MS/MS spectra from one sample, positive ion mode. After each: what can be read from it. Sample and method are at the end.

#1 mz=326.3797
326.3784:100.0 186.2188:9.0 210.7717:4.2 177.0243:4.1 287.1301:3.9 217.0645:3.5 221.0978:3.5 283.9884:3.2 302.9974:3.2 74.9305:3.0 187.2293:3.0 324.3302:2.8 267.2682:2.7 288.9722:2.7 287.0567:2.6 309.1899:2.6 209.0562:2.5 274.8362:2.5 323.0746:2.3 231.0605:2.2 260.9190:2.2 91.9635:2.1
Best ion formula, uncertain: C22H48N+. This scan alone may not settle the call. Retention 5.2 min.

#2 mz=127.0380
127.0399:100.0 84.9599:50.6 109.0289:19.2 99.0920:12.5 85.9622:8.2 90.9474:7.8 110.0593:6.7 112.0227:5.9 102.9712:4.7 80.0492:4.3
Best ion formula, uncertain: C6H7O3+. This scan alone may not settle the call. Retention 1.6 min.

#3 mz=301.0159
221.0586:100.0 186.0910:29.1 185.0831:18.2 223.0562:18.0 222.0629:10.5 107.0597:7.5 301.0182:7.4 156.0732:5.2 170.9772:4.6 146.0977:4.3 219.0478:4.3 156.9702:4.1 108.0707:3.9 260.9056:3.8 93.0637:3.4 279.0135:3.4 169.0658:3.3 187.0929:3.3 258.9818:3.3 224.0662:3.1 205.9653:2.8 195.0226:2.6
Mass differences fit SO3 to 221.0586. Retention 0.7 min.

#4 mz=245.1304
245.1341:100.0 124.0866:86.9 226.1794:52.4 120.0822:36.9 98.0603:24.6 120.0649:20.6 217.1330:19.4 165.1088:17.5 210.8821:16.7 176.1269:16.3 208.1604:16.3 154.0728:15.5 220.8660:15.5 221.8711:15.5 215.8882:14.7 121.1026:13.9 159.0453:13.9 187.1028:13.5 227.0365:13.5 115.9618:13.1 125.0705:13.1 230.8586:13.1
Small ions: 98.0603 C5H8NO+. Retention 9.1 min.

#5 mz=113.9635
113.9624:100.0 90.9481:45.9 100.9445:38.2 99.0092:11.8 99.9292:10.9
Likely iron adduct ion: FeC2H4NO+. This scan alone may not settle the call. (p = 0.93). Retention 0.6 min.

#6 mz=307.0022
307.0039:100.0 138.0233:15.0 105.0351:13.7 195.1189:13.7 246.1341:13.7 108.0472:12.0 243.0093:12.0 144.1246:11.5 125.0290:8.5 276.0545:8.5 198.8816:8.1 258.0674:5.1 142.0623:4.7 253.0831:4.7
The ion is C10H9ClN4NaO2S+. Another ion of the same compound would help confirm this. Retention 2.5 min.

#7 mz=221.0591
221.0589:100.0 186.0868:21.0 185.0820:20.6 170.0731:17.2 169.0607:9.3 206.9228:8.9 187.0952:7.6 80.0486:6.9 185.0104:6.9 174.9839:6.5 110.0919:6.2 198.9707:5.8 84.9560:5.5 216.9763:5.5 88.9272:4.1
Mass differences fit HCl to 185.0820. The ion is C10H10ClN4+. This scan alone may not settle the call. Retention 0.9 min.

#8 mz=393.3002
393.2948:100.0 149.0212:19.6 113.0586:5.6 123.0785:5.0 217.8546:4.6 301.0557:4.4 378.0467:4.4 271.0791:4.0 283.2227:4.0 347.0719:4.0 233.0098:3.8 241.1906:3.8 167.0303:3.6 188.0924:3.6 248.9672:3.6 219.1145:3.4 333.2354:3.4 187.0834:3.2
Best ion formula, uncertain: C22H42NaO4+. This scan alone may not settle the call. Retention 7.6 min.

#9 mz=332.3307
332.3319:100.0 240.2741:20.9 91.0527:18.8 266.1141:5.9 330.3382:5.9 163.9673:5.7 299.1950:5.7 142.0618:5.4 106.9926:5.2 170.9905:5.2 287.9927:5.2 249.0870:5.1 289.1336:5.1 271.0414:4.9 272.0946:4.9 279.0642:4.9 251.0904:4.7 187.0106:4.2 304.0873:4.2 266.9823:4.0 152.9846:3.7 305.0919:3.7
Best ion formula, uncertain: C23H42N+. Retention 4.9 min.

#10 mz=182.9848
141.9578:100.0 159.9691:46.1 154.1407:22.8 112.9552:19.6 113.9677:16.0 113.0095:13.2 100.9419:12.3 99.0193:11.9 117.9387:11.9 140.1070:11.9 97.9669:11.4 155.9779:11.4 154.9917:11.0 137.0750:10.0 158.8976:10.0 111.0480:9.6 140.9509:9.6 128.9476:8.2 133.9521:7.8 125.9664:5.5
Reads as inorganic or metal-containing ion. This scan alone may not settle the call. (p = 0.78). Retention 2.3 min.

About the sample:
Mass spectrometer: maXis
Run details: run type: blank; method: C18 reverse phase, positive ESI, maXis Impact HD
Study: HMP cultures full set
